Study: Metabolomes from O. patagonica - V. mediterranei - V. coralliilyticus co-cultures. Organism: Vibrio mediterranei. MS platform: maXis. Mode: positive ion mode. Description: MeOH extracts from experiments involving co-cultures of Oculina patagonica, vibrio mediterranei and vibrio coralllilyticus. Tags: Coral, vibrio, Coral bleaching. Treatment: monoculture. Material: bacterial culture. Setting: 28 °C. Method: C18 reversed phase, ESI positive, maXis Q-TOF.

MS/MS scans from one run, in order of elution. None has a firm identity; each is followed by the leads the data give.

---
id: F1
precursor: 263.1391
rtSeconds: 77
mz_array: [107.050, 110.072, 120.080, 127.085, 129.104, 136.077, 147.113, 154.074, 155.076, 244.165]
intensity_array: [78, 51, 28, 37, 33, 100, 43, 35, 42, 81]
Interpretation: Low-mass fragments fit 107.050 C7H7O+.

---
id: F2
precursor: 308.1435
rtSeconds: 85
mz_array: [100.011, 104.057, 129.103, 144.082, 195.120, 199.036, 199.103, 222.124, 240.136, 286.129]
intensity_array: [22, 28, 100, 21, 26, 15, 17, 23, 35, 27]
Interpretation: Low-mass fragments fit 144.082 C10H10N+, 129.103 C6H13N2O+.

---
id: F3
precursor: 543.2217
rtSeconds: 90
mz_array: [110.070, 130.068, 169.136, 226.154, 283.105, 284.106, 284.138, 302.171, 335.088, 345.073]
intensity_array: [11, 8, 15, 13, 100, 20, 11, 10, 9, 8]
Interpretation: Ion formula probably C28H32N4NaO6+. Another ion of the same compound would help confirm this.
Assigned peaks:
  345.073 C19H14NaO5+

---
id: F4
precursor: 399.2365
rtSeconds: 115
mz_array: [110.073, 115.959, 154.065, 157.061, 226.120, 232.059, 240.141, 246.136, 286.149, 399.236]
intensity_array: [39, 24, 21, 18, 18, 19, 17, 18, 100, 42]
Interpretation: Tentative formulas, best first: C22H31N4O3+ 0.16.

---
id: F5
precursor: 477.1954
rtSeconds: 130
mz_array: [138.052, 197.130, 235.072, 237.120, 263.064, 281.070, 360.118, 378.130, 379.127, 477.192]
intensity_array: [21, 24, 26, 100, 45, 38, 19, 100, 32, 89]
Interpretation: Ion formula probably C20H30N4NaO8+. Another ion of the same compound would help confirm this.
Assigned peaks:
  281.070 C5H14N4NaO8+
  477.192 precursor

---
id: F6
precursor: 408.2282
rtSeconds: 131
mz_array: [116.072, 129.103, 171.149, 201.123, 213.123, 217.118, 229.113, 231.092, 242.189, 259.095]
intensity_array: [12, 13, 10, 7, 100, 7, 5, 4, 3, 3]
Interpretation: Low-mass fragments fit 129.103 C6H13N2O+, 116.072 C5H10NO2+.

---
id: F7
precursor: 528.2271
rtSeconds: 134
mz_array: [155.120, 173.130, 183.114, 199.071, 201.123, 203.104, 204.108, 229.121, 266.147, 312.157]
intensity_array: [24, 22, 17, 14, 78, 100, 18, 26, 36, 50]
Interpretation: Unknown.

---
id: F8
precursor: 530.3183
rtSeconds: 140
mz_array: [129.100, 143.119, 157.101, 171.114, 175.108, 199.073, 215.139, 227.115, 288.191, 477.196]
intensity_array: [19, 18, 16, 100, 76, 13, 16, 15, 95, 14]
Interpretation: Low-mass fragments fit 157.101 C12H13+.

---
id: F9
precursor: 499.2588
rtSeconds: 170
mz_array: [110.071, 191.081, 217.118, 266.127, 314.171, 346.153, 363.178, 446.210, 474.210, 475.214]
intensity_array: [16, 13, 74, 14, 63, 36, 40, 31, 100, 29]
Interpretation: Unassigned.

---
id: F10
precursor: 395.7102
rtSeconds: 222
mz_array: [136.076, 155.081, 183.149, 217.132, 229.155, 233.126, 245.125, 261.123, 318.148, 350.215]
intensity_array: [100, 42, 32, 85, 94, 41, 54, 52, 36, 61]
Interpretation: Unassigned.

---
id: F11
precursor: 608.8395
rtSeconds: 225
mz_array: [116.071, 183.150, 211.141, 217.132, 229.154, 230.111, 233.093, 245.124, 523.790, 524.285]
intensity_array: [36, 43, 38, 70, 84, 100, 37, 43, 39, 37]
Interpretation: Low-mass fragments fit 116.071 C5H10NO2+.

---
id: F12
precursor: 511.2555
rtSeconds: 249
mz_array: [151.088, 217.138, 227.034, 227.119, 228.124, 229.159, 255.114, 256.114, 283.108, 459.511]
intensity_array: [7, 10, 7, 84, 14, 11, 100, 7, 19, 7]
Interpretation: Ion C27H35N4O6+, likely [M+H]+ of C27H34N4O6; structure open. A better scan would help confirm this.
Assigned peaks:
  151.088 C8H11N2O+
  227.119 C14H15N2O+
  229.159 C16H21O+
  255.114 C15H15N2O2+
  256.114 C19H14N+
  283.108 C16H15N2O3+

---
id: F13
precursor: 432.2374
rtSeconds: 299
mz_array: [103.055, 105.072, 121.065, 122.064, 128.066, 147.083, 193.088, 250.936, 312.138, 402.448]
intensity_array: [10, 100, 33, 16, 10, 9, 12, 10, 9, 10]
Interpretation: Ion formula probably C24H34NO6+. Much of the strong signal is not assigned to this ion.

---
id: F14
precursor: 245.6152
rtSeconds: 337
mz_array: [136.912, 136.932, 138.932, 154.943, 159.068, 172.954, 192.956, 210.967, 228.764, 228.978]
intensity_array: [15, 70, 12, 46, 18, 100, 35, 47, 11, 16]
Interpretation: Reads as inorganic or metal-containing ion.

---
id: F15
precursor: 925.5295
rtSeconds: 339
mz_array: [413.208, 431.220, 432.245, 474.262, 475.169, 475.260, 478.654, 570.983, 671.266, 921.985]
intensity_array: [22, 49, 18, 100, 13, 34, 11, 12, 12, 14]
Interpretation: A weak lead: LPE 16:1, C21H42NO7P, [2M+Na]+. Another ion of the same compound would help confirm this.
Assigned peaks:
  671.266 C25H50N2NaO13P2+

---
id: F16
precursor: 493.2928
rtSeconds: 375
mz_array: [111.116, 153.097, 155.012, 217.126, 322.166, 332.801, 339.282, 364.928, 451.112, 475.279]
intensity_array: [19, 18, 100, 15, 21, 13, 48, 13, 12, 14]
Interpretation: Ion formula probably C24H46O8P+.
Assigned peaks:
  111.116 C8H15+
  475.279 C24H44O7P+

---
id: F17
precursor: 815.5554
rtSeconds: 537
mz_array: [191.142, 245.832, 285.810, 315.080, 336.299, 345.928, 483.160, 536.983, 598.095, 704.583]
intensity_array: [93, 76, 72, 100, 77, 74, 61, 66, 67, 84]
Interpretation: Ion formula probably C43H80N2O10P+.
